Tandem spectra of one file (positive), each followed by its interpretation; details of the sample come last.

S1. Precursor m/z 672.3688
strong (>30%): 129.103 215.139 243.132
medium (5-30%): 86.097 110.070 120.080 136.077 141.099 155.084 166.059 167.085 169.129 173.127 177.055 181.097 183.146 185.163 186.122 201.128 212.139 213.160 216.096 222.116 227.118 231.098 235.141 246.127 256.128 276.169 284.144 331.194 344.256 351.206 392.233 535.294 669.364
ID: Fragments with one fitting formula: 136.077 C8H10NO+, 86.097 C5H12N+. Elutes at 298 s.

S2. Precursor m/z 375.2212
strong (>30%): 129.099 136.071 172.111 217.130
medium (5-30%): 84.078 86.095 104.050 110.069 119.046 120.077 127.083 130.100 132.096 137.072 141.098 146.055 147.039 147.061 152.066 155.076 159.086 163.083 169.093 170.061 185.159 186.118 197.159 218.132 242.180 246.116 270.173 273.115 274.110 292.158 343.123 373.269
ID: Fragments with one fitting formula: 104.050 C7H6N+, 86.095 C5H12N+. Elutes at 302 s.

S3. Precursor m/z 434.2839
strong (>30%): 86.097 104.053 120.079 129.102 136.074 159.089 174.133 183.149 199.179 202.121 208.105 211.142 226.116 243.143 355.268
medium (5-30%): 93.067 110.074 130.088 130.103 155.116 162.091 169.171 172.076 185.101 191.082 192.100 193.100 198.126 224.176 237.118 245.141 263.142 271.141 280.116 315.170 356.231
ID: Fragments with one fitting formula: 169.171 C10H21N2+, 86.097 C5H12N+. Elutes at 307 s.

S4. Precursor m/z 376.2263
strong (>30%): 104.053 [C4H10NS+] 120.081 172.115 [C9H18NS+] 217.137 [C10H21N2OS+]
medium (5-30%): 86.097 [C5H12N+] 98.096 [C6H12N+] 103.054 [C8H7+] 121.083 124.112 [C8H14N+] 132.047 [C5H10NOS+] 132.102 [C6H14NO2+] 141.102 [C7H13N2O+] 143.119 [C7H15N2O+] 145.029 [C9H5O2+] 169.134 [C9H17N2O+] 173.117 174.110 177.056 183.150 [C10H19N2O+] 188.072 218.140 219.148 245.130 245.186 [C12H25N2O3+] 263.138 351.016
weak (<5%): 87.103 149.061 159.093 185.168 192.783 199.178 232.982 233.166 [C14H21N2O+] 350.031 366.032
ID: Tentative composition C17H34N3O4S+. Elutes at 308 s.
Possible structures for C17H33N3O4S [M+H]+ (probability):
  0.08 Met-Leu-Leu, CSCCC(N)C(=O)NC(CC(C)C)C(=O)NC(CC(C)C)C(=O)O
  0.06 Met-Ile-Leu, CCC(C)C(NC(=O)C(N)CCSC)C(=O)NC(CC(C)C)C(=O)O
  0.86 something else

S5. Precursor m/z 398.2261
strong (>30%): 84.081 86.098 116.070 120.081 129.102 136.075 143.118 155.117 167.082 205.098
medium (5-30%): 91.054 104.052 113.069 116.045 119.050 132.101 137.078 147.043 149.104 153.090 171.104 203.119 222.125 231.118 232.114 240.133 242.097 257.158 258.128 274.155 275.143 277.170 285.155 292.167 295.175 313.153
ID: Fragments with one fitting formula: 116.070 C5H10NO2+, 91.054 C7H7+, 86.098 C5H12N+, 84.081 C5H10N+. Elutes at 298 s.

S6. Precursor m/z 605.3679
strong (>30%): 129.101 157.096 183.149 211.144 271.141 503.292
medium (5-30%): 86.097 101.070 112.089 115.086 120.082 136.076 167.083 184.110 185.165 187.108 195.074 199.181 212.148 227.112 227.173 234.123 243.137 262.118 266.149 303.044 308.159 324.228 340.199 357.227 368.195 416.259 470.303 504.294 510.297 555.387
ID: Fragments with one fitting formula: 115.086 C5H11N2O+, 101.070 C4H9N2O+, 86.097 C5H12N+. Elutes at 313 s.

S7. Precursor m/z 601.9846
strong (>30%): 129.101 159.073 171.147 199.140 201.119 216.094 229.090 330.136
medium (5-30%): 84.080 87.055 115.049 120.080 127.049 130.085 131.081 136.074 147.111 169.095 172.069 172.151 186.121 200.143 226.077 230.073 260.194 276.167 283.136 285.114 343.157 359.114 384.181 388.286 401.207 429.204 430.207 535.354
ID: Fragments with one fitting formula: 131.081 C5H11N2O2+, 87.055 C3H7N2O+, 84.080 C5H10N+. Elutes at 299 s.

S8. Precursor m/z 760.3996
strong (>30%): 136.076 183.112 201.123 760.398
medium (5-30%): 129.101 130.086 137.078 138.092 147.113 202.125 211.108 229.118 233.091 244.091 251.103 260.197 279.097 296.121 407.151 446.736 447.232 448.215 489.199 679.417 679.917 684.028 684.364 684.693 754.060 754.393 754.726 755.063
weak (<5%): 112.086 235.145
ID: Fragments with one fitting formula: 147.113 C6H15N2O2+, 138.092 C8H12NO+. Elutes at 313 s.

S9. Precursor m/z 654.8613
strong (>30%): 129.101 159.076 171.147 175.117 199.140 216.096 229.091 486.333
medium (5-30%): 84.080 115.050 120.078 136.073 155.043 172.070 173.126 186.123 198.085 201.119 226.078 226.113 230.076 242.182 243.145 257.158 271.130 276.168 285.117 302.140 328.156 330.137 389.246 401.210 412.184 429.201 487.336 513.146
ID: Fragments with one fitting formula: 172.070 C6H10N3O3+, 159.076 C6H11N2O3+, 115.050 C4H7N2O2+, 84.080 C5H10N+. Elutes at 299 s.

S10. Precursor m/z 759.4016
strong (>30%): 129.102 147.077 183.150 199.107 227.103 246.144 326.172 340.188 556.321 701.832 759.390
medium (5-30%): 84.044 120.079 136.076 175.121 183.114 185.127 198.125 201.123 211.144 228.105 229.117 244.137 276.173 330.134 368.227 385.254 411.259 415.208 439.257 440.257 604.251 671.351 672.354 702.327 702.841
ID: Neutral losses: C8H13NO5 to 556.321. Fragments with one fitting formula: 84.044 C4H6NO+. Elutes at 296 s.

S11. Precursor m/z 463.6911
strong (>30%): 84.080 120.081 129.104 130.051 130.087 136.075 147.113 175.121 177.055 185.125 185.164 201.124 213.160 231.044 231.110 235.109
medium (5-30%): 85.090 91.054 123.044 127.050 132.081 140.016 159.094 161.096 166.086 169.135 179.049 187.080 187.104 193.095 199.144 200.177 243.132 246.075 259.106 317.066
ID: Fragments with one fitting formula: 132.081 C9H10N+, 130.087 C6H12NO2+, 127.050 C5H7N2O2+, 91.054 C7H7+, 84.080 C5H10N+. Elutes at 296 s.

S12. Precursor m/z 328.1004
strong (>30%): 145.028 [C9H5O2+] 177.054 [C10H9O3+]
medium (5-30%): 117.032 146.030 149.060 [C9H9O2+] 178.059
weak (<5%): 89.037 150.061
ID: Tentative composition C14H18NO8+. This scan alone may not settle the call. Elutes at 307 s.
Possible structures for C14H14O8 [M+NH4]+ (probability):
  0.07 COc1cc(C=CC(=O)OC(=O)C(O)CC(=O)O)ccc1O
  0.03 feruloyl malate, COc1cc(C=CC(=O)OC(CC(=O)O)C(=O)O)ccc1O
  0.90 something else

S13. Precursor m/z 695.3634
strong (>30%): 222.115 [C15H14N2+•] 293.189 [C21H25O+] 695.367 [C37H51N4O9+ precursor]
medium (5-30%): 123.045 129.103 165.056 183.151 223.118 230.079 294.191 325.142 326.174 [C20H24NO3+] 457.234 [C25H33N2O6+] 457.735 458.236 [C22H36NO9+] 493.273 493.775 612.338 693.357 693.858
weak (<5%): 120.082 147.078 187.109 191.084 207.068 221.132 292.179 [C19H22N3+] 307.134 474.263 531.323 [C33H43N2O4+] 532.329 603.332 603.834 612.840 613.341 685.855
ID: [M+H]+ of C37H50N4O9; a weak lead is NCCCN(CCCCN(CCCNC(=O)CCc1ccc(O)c(O)c1)C(=O)CCc1ccc(O)c(O)c1)C(=O)CCc1ccc(O)c(O)c1 or something close to it. Elutes at 310 s.
Possible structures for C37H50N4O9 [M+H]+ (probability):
  0.23 NCCCN(CCCCN(CCCNC(=O)CCc1ccc(O)c(O)c1)C(=O)CCc1ccc(O)c(O)c1)C(=O)CCc1ccc(O)c(O)c1
  0.09 O=C(CCc1ccc(O)c(O)c1)NCCCNCCCCN(CCCNC(=O)CCc1ccc(O)c(O)c1)C(=O)CCc1ccc(O)c(O)c1 (in silico)
  0.68 something else

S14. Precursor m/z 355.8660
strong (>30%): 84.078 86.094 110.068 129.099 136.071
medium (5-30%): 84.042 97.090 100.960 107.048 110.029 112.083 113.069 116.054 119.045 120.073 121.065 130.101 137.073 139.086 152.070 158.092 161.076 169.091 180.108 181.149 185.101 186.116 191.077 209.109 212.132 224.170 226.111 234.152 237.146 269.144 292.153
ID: Fragments with one fitting formula: 121.065 C8H9O+. Elutes at 301 s.

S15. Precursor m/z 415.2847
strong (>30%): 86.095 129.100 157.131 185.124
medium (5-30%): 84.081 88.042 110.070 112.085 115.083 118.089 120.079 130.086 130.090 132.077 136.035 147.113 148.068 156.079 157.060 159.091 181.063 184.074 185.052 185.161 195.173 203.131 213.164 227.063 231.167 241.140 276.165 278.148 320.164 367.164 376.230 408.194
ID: Fragments with one fitting formula: 157.060 C6H9N2O3+, 84.081 C5H10N+. Elutes at 305 s.

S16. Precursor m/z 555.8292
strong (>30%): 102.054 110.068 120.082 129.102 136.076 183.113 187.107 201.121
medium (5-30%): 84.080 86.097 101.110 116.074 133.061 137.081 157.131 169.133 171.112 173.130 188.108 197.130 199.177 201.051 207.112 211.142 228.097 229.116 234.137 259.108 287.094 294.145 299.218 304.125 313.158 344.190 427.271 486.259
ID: Fragments with one fitting formula: 102.054 C4H8NO2+, 86.097 C5H12N+, 84.080 C5H10N+. Elutes at 309 s.

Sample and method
Organism or sample type: Solanum tuberosum
MS platform: maXis Impact
Material: potato tuber
Method: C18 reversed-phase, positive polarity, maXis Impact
Flesh color: White
Strain: Russet Burbank
Treatment: Baked
Study: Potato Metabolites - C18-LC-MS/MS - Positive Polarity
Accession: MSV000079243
